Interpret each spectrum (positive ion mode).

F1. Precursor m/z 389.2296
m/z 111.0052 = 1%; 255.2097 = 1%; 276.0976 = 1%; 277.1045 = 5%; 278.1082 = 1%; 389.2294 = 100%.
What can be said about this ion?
Ion formula probably C21H34NaO5+. Confidence 0.53. RT = 19.9 min

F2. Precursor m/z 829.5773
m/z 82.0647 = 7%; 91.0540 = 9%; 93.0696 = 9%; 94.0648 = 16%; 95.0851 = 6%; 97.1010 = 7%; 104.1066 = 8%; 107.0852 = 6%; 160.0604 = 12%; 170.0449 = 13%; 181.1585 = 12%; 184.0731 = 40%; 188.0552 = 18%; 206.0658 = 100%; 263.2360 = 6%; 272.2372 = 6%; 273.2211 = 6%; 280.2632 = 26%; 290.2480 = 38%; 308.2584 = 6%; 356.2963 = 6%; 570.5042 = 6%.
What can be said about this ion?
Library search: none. Formula: undetermined. By mass alone: 170.0449 C7H8NO4+, 160.0604 C6H10NO4+, 104.1066 C5H14NO+, 97.1010 C7H13+, 94.0648 C6H8N+, 93.0696 C7H9+, 91.0540 C7H7+, 82.0647 C5H8N+. RT = 20.1 min

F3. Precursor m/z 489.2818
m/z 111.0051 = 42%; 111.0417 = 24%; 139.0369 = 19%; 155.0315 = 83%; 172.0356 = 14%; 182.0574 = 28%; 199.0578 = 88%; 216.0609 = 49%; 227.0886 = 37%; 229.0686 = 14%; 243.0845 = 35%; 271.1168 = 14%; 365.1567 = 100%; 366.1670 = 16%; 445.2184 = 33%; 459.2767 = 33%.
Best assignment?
Likely formula C26H42O7 ([M+Na]+, ion C26H42NaO7+). Confidence 0.75. RT = 20.1 min

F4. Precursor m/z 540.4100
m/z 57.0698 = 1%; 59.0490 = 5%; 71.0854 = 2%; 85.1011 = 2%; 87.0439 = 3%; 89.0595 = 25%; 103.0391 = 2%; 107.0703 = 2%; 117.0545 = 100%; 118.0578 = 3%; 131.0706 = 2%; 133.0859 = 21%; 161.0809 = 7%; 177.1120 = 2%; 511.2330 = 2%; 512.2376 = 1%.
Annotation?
[M+NH4]+ of C27H54O9; probably CCCCCCCCCCCCOCCOCCOCCOCCOCCOCCOCC(=O)OC or a near isomer. Class: Carboxylic acids and derivatives. Confidence 0.76. RT = 20.1 min.
Ranked candidates for C27H54O9 [M+NH4]+: CCCCCCCCCCCCOCCOCCOCCOCCOCCOCCOCC(=O)OC, p=76%; something else, p=24%

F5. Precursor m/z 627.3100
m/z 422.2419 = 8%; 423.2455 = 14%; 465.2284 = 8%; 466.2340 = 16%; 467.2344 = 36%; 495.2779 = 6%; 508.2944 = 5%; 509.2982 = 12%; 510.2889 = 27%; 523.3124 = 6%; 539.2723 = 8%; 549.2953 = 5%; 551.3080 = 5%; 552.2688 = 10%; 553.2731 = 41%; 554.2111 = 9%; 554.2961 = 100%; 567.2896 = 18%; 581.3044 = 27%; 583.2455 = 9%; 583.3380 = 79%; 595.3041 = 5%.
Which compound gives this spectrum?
Ion formula probably C36H41N4O6+. What was isolated is the M+2 isotope of that ion. RT = 20.1 min

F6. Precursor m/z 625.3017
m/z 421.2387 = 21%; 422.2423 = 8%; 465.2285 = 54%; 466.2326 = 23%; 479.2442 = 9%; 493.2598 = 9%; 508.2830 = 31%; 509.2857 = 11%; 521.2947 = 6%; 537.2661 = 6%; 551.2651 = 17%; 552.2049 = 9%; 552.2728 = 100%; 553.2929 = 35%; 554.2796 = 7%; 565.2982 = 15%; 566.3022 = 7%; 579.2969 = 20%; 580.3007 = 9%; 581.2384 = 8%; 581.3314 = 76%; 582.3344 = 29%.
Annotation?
Likely formula C36H40N4O6 ([M+H]+, ion C36H41N4O6+). Confidence 0.80. RT = 20.2 min.
Ranked candidates for C36H40N4O6 [M+H]+: C=CC1=C(C)C2=NC1=CC1=NC(=CC3=C(C)C(=C(O)O)C(=N3)C(CC(=O)OCC)=C3NC(=C2)C(C)C3CCC(=O)O)C(CC)=C1C, p=8%; CCC1=C(C)C2=CC3=C(C=CO)C(C)(O)C(=CC4=NC(=CC5=NC(=CC1=N2)C(C)=C5CCC(=O)OC)C(CCC(=O)OC)=C4C)N3, p=6%; something else, p=86%

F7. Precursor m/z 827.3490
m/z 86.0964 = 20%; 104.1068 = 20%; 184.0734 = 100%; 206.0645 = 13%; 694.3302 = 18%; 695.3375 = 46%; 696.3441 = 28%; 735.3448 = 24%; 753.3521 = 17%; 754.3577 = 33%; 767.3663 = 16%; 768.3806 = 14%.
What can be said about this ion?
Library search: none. Formula: undetermined. By mass alone: 104.1068 C5H14NO+, 86.0964 C5H12N+. RT = 20.2 min

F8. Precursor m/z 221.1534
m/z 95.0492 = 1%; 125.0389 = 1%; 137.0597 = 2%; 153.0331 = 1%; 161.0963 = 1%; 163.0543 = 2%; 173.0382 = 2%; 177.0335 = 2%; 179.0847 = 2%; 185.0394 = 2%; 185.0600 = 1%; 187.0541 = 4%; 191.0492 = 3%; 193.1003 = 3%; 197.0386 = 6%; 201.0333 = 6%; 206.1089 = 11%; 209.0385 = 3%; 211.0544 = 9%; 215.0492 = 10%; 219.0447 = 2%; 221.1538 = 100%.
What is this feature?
Ion formula probably C14H21O2+. This spectrum alone may not be enough to confirm it. RT = 20.2 min

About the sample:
Source given for the study: environmental samples
Mass spectrometer: Q Exactive
Preparation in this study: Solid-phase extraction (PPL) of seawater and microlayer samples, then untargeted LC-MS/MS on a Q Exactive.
Setting: seaspray mesocosm
Material: total organic matter
Extract: solid-phase extraction (PPL)
Project: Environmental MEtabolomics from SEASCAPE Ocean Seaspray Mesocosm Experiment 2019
